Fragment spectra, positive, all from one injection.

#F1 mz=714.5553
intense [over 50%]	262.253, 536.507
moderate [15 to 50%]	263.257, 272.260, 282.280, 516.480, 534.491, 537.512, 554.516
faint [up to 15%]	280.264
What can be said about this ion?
Mass differences fit C6H12O6 to 534.491. Tentatively the lipid HexCer 34:2;O3 (C40H75NO9, [M+H]+). (p = 0.54). Retention time: 609 s.

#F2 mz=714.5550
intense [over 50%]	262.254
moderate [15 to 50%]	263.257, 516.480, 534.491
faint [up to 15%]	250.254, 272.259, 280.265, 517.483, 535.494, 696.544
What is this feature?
Mass differences fit C6H12O6 to 534.491. Main product ions: 534.491 C34H64NO3+, 516.480 C34H62NO2+, 280.265 C18H34NO+, 262.254 C18H32N+. Tentatively the lipid HexCer 34:2;O3 (C40H75NO9, [M+H]+). (p = 0.53). Retention time: 599 s.

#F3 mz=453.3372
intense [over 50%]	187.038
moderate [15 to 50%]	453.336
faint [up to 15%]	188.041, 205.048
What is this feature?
Best ion formula, uncertain: C28H46NaO3+. (p = 0.58). Retention time: 642 s.
Chance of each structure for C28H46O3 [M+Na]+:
0.11 Cc1c(O)cc2c(c1C=O)OC(C)(CCCC(C)CCCC(C)CCCC(C)C)CC2
0.10 Cc1cc(O)c(C=O)c2c1OC(C)(CCCC(C)CCCC(C)CCCC(C)C)CC2
0.06 CC(=O)c1c(O)ccc2c1OC(C)(CCCC(C)CCCC(C)CCCC(C)C)CC2
0.04 CC(=O)c1cc2c(cc1O)OC(C)(CCCC(C)CCCC(C)CCCC(C)C)CC2
0.69 other

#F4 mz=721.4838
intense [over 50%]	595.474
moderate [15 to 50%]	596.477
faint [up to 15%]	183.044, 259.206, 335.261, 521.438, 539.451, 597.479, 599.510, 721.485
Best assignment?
Main product ions: 521.438 C36H57O2+, 335.261 C21H35O3+, 259.206 C18H27O+, 183.044 C12H7O2+. Tentatively CCC=CCC=CCC=CCC=CCCCCC(=O)OC(COC(=O)CCCCCCCC=CCC=CCCCCC)COP(=O)(O)OCC or a related isomer (C41H69O8P, [M+H]+). (p = 0.52). Retention time: 632 s.
Chance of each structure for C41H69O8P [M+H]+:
0.52 CCC=CCC=CCC=CCC=CCCCCC(=O)OC(COC(=O)CCCCCCCC=CCC=CCCCCC)COP(=O)(O)OCC
0.04 CCC=CCC=CCC=CCCCCCCCCCC(=O)OC(COC(=O)CCCCCC=CCC=CCC=CCC)COP(=O)(O)OCC
0.44 other

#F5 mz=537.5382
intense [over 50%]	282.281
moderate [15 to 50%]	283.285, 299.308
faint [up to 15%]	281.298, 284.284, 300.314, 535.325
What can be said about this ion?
Peaks explained: 299.308 C18H39N2O+, 282.281 C18H36NO+. Tentatively N-[2-(hexadecanoylamino)ethyl]hexadecanamide, CCCCCCCCCCCCCCCC(=O)NCCNC(=O)CCCCCCCCCCCCCCC or a related isomer (C34H68N2O2, [M+H]+). (p = 0.68). Retention time: 716 s.
Chance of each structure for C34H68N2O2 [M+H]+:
0.68 N-[2-(hexadecanoylamino)ethyl]hexadecanamide, CCCCCCCCCCCCCCCC(=O)NCCNC(=O)CCCCCCCCCCCCCCC
0.32 other

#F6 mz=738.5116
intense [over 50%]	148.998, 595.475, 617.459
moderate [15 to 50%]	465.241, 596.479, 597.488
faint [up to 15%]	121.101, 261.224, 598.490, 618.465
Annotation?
Main product ions: 595.475 C39H63O4+, 465.241 C25H38O6P+, 121.101 C9H13+. Best ion formula, uncertain: C41H73NO8P+. (p = 0.84). Retention time: 727 s.

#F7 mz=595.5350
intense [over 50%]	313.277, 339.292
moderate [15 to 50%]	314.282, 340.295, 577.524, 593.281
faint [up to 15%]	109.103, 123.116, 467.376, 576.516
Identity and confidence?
Mass differences fit H2O to 577.524. Low-mass fragments fit 123.116 C9H15+. No formula scored well. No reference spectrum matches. Retention time: 665 s.

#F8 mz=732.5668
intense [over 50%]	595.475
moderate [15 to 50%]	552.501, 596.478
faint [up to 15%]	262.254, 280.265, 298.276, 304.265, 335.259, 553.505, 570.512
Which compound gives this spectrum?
Mass differences fit C6H10O5 to 570.512, C6H12O6 to 552.501. Assigned ions: 570.512 C34H68NO5+, 552.501 C34H66NO4+, 280.265 C18H34NO+, 262.254 C18H32N+. Composition C40H78NO10+; not identified further. Retention time: 583 s.

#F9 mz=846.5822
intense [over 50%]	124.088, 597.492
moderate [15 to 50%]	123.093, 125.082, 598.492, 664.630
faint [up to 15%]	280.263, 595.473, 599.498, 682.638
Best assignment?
Low-mass fragments fit 125.082 C5H9N4+, 123.093 C7H11N2+. No formula scored well. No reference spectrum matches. Retention time: 734 s.

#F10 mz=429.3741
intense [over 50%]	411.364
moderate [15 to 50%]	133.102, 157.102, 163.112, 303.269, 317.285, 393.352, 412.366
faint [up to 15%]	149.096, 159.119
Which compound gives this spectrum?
Mass differences fit H2O to 411.364. Fragment formulas: 411.364 C29H47O+, 393.352 C29H45+, 317.285 C22H37O+, 303.269 C21H35O+, 163.112 C11H15O+, 157.102 C12H13+. Likely formula C29H48O2 ([M+H]+, ion C29H49O2+). (p = 0.71). Retention time: 577 s.
Chance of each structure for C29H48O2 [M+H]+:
0.12 6alpha-hydroxystigmast-4-en-3-one, CCC(CCC(C)C1CCC2C3CC(O)C4=CC(=O)CCC4(C)C3CCC12C)C(C)C
0.08 CCC(CCC(C)C1CCC2C3C(=O)C=C4CC(O)CCC4(C)C3CCC12C)C(C)C
0.80 other

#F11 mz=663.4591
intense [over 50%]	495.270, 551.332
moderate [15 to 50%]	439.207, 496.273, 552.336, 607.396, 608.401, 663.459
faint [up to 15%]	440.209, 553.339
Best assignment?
Mass differences fit C4H8 to 607.396. Fragment formulas: 607.396 C38H56O4P+, 551.332 C34H48O4P+. [M+H]+ of C42H63O4P, probably Tris(2,4-di-tert-butylphenyl)phosphate, CC(C)(C)c1ccc(OP(=O)(Oc2ccc(C(C)(C)C)cc2C(C)(C)C)Oc2ccc(C(C)(C)C)cc2C(C)(C)C)c(C(C)(C)C)c1. (p = 0.84). Retention time: 709 s.
Chance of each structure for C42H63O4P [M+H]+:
0.84 Tris(2,4-di-tert-butylphenyl)phosphate, CC(C)(C)c1ccc(OP(=O)(Oc2ccc(C(C)(C)C)cc2C(C)(C)C)Oc2ccc(C(C)(C)C)cc2C(C)(C)C)c(C(C)(C)C)c1
0.16 other

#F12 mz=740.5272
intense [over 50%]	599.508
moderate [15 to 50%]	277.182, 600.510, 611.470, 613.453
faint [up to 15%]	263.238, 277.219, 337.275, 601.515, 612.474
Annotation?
Mass differences fit C2H8NO4P to 599.508. Assigned ions: 611.470 C39H63O5+, 599.508 C39H67O4+, 277.182 C17H25O3+. Tentatively the lipid PE 36:4 (C41H74NO8P, [M+H]+). (p = 0.56). Retention time: 645 s.

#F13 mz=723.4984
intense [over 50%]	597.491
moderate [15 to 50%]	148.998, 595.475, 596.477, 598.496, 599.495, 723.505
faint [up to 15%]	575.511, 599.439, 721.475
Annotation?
Best ion formula, uncertain: C39H73NaO8P+. Another ion of the same compound would help confirm this. Retention time: 682 s.

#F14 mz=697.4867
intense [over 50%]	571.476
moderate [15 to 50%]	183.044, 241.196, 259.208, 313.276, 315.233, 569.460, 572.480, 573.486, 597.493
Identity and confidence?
No formula scored well. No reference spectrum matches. Retention time: 693 s.

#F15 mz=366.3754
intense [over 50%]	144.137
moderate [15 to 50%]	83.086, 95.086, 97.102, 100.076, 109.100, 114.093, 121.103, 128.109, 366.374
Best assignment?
Best ion formula, uncertain: C24H48NO+. A better scan would help confirm this. Retention time: 621 s.

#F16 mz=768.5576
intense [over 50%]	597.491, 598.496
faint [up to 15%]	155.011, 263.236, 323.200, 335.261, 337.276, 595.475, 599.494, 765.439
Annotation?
Fragment formulas: 263.236 C18H31O+, 155.011 C3H8O5P+. Best ion formula, uncertain: C43H79NO8P+. (p = 0.86). Retention time: 737 s.

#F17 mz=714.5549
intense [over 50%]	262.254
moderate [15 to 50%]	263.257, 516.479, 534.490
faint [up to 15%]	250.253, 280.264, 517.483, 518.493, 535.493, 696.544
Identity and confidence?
Mass differences fit C6H12O6 to 534.490. Assigned ions: 516.479 C34H62NO2+, 262.254 C18H32N+. Tentatively the lipid HexCer 34:2;O3 (C40H75NO9, [M+H]+). (p = 0.53). Retention time: 597 s.

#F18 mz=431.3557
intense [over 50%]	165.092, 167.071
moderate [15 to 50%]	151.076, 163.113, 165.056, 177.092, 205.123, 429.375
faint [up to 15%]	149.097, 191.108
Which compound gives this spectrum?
Low-mass fragments fit 151.076 C9H11O2+, 149.097 C10H13O+. Candidate ion formulas, none certain: C25H51O3S+ (75% of fragment height). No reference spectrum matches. Retention time: 644 s.

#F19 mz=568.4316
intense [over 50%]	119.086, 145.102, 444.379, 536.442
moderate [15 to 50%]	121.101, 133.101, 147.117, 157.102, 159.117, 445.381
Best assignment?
Low-mass fragments fit 159.117 C12H15+, 157.102 C12H13+, 147.117 C11H15+, 145.102 C11H13+, 133.101 C10H13+, 121.101 C9H13+, 119.086 C9H11+. No formula scored well. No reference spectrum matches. Retention time: 705 s.

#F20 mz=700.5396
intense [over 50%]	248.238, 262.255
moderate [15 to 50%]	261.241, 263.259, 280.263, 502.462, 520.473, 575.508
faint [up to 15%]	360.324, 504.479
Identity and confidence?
Main product ions: 520.473 C33H62NO3+, 504.479 C33H62NO2+, 502.462 C33H60NO2+, 280.263 C18H34NO+, 248.238 C17H30N+. Composition C39H74NO9+; not identified further. Class: Sphingolipids. (p = 1.00). Retention time: 586 s.

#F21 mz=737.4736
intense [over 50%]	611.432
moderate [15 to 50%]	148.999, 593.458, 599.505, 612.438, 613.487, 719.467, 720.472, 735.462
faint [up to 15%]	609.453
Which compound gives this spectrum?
Mass differences fit H2O to 719.467. No formula scored well. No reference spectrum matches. Retention time: 684 s.

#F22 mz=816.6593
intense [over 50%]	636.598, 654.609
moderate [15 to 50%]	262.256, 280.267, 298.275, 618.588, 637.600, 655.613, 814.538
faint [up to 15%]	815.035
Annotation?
Mass differences fit C6H10O5 to 654.609, C6H12O6 to 636.598. No formula scored well. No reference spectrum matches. Retention time: 683 s.

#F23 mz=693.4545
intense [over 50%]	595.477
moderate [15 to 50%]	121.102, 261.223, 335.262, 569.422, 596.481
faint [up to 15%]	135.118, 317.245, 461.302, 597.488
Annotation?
Mass differences fit H3PO4 to 595.477. Fragment formulas: 597.488 C39H65O4+, 461.302 C24H46O6P+, 261.223 C18H29O+. Composition C39H66O8P+; not identified further. Retention time: 662 s.

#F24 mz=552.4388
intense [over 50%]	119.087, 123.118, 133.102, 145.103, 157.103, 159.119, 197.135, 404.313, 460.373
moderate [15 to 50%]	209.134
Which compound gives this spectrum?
Low-mass fragments fit 133.102 C10H13+, 123.118 C9H15+. No formula scored well. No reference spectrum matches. Retention time: 671 s.

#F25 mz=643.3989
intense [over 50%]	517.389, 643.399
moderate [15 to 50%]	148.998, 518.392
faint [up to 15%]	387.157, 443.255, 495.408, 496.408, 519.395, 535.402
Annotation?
Fragments: 535.402 C32H55O6+, 517.389 C30H54NaO5+, 387.157 C16H29NaO7P+, 148.998 C2H7NaO4P+. Best ion formula, uncertain: C32H61NaO9P+. (p = 0.62). Retention time: 608 s.

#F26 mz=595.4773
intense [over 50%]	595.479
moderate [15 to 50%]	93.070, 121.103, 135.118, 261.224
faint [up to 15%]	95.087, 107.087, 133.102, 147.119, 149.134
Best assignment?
Low-mass fragments fit 135.118 C10H15+, 133.102 C10H13+, 95.087 C7H11+, 93.070 C7H9+. No formula scored well. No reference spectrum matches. Retention time: 694 s.

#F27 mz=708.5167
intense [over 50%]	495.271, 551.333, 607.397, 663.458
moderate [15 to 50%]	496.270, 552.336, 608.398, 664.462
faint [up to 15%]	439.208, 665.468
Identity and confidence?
Mass differences fit C2H7N to 663.458. Candidate ion formulas, none certain: C37H75NO9P+ (63% of fragment height). If right, neutral C37H74NO9P, [M+H]+. If C37H75NO9P+: assigned ions: 663.458 C35H68O9P+, 607.397 C31H60O9P+, 551.333 C27H52O9P+. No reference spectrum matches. Retention time: 711 s.

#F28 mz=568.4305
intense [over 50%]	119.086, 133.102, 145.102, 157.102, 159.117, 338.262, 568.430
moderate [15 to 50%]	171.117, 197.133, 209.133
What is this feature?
Low-mass fragments fit 171.117 C13H15+, 159.117 C12H15+, 157.102 C12H13+, 145.102 C11H13+, 133.102 C10H13+, 119.086 C9H11+. No formula scored well. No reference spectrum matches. Retention time: 581 s.

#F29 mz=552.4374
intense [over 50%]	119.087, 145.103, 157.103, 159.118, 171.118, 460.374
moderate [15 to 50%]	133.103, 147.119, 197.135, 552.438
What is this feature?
Low-mass fragments fit 159.118 C12H15+. No formula scored well. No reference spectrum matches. Retention time: 674 s.

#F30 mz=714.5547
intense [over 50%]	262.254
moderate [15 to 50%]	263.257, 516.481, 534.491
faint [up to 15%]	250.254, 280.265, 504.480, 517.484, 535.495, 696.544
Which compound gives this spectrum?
Mass differences fit C6H12O6 to 534.491. Fragment formulas: 696.544 C40H74NO8+, 534.491 C34H64NO3+, 516.481 C34H62NO2+, 280.265 C18H34NO+, 262.254 C18H32N+, 250.254 C17H32N+. Tentatively the lipid HexCer 34:2;O3 (C40H75NO9, [M+H]+). (p = 0.53). Retention time: 600 s.

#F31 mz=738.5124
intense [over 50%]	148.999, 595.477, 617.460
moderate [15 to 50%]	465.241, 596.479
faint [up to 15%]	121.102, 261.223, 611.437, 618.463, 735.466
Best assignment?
Main product ions: 465.241 C25H38O6P+, 121.102 C9H13+. Likely formula C41H72NO8P ([M+H]+, ion C41H73NO8P+). (p = 0.70). Retention time: 695 s.
Chance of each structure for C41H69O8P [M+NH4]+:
0.19 CCC=CCC=CCC=CCCCCCCCC(=O)OCC(COP(=O)(O)OCC)OC(=O)CCCCCCCC=CCC=CCC=CCC
0.81 other

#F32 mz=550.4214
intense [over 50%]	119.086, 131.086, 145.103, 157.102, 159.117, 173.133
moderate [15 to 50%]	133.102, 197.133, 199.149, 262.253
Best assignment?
Low-mass fragments fit 173.133 C13H17+, 159.117 C12H15+, 157.102 C12H13+, 133.102 C10H13+, 131.086 C10H11+, 119.086 C9H11+. No formula scored well. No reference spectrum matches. Retention time: 647 s.

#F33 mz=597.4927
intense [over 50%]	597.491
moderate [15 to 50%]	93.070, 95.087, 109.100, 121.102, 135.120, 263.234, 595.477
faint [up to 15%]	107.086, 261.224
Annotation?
Low-mass fragments fit 121.102 C9H13+, 107.086 C8H11+, 93.070 C7H9+. No formula scored well. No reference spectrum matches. Retention time: 732 s.

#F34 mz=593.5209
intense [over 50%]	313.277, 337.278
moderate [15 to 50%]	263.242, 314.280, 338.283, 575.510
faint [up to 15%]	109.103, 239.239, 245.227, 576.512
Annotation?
Mass differences fit H2O to 575.510. No formula scored well. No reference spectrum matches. Retention time: 673 s.

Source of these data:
Source given for the study: food metagenome
Mass spectrometer: maXis
Study design: Untargeted metabolomics survey of many fruits, vegetables and herbs as part of the Global FoodOmics project. Each food item is extracted with ethanol and profiled by LC-MS/MS, with solvent blanks between samples.
Preparation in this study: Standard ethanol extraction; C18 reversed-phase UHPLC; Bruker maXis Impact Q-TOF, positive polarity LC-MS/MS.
Extract: ethanol
Method: C18 RP-UHPLC, positive mode LC-MS/MS, Bruker maXis Impact
Material: zucchini
Data set: GFOP - Food - Plate2 fruit vegetable
